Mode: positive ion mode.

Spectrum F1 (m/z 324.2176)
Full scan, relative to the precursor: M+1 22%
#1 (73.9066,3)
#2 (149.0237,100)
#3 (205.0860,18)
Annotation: Ion formula probably C18H30NO4+. Likely class: Benzene and substituted derivatives. Retention time: 199 s. Energy setting: 30.
Peak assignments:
149.0237: C8H5O3+ loss of C10H25NO

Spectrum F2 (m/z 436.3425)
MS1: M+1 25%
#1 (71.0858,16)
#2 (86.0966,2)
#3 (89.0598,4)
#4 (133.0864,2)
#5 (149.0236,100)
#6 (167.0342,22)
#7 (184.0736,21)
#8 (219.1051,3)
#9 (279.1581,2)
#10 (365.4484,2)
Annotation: C26H46NO4+; most likely C26H42O4 as [M+NH4]+. No structure assigned. Likely class: Benzene and substituted derivatives. Retention time: 199 s. Energy setting: 30.
Peak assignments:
71.0858: C5H11+
149.0236: C8H5O3+
167.0342: C8H7O4+
184.0736: C9H12O4+•
Chance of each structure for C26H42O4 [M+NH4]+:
Dinonyl phthalate, CCCCCCCCCOC(=O)c1ccccc1C(=O)OCCCCCCCCC (11%)
Octyl decyl phthalate, CCCCCCCCCCOC(=O)c1ccccc1C(=O)OCCCCCCCC (5%)
1-O-heptyl 2-O-undecyl benzene-1,2-dicarboxylate, CCCCCCCCCCCOC(=O)c1ccccc1C(=O)OCCCCCCC (4%)
bis(2-ethylheptyl) benzene-1,2-dicarboxylate, CCCCCC(CC)COC(=O)c1ccccc1C(=O)OCC(CC)CCCCC (3%)
something else (77%)

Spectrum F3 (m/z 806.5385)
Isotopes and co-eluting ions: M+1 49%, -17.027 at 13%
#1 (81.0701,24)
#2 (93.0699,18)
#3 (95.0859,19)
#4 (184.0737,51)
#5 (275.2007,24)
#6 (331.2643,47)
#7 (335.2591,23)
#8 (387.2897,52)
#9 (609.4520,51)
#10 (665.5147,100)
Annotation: By mass alone: 95.0859 C7H11+, 93.0699 C7H9+, 81.0701 C6H9+. No confident formula. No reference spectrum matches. Retention time: 200 s. Energy setting: 30.

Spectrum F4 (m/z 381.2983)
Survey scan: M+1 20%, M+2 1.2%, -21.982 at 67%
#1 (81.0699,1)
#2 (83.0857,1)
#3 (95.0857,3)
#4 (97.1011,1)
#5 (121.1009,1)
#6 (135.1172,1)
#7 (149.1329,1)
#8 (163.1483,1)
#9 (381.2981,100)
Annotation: Tentatively the lipid MG 18:0 (C21H42O4, [M+Na]+). Retention time: 200 s. Energy setting: 30.
Peak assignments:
81.0699: C6H9+
83.0857: C6H11+
95.0857: C7H11+
97.1011: C7H13+
149.1329: C11H17+
163.1483: C12H19+
381.2981: precursor

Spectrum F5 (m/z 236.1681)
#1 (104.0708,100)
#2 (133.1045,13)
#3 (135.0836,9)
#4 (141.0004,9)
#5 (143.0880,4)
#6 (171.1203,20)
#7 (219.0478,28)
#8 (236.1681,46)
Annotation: Ranked ion formulas (unconfirmed): C11H26NO2S+ 0.56. Top candidate: [M+H]+ of C11H25NO2S. Under C11H26NO2S+: fragment formulas: 171.1203 C10H19S+, 135.0836 C6H15OS+, 133.1045 C7H17S+, 104.0708 C4H10NO2+. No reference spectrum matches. Retention time: 200 s. Energy setting: 30.

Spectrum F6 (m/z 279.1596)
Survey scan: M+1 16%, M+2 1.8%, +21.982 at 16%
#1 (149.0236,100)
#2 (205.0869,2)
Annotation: Tentatively Dibutyl phthalate, CCCCOC(=O)c1ccccc1C(=O)OCCCC or a related isomer (C16H22O4, [M+H]+). Likely class: Benzene and substituted derivatives. Retention time: 201 s. Energy setting: 30.
Peak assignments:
149.0236: C8H5O3+ loss of C8H18O
Chance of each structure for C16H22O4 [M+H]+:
Dibutyl phthalate, CCCCOC(=O)c1ccccc1C(=O)OCCCC (47%)
Diisobutyl phthalate, CC(C)COC(=O)c1ccccc1C(=O)OCC(C)C (5%)
Octyl hydrogen phthalate, CCCCCCCCOC(=O)c1ccccc1C(=O)O (4%)
something else (44%)

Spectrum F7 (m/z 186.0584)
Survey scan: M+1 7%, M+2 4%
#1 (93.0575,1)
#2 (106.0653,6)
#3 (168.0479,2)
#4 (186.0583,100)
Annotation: Ion formula probably C8H12NO2S+. The call may need more than this one scan. Retention time: 202 s. Energy setting: 30.
Peak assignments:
93.0575: C6H7N+•
106.0653: C7H8N+ loss of CH4O2S
168.0479: C8H10NOS+ loss of H2O
186.0583: precursor

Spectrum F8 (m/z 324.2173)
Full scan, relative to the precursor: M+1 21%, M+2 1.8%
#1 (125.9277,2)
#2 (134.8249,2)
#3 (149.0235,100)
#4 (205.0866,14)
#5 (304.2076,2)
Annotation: Tentatively Dipentyl phthalate, CCCCCOC(=O)c1ccccc1C(=O)OCCCCC or a related isomer (C18H26O4, [M+NH4]+). Likely class: Benzene and substituted derivatives. Retention time: 202 s. Energy setting: 30.
Peak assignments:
149.0235: C8H5O3+ loss of C10H25NO
Chance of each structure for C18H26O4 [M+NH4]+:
Dipentyl phthalate, CCCCCOC(=O)c1ccccc1C(=O)OCCCCC (10%)
something else (90%)

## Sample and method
Species: Arabidopsis thaliana
Mass spectrometer: Thermo Q Exactive HF hybrid Orbitrap
Material: plant tissue
Method: lipidomics, CSH C18, positive mode
Title: Arabidopsis Nit1 knockout metabolomics
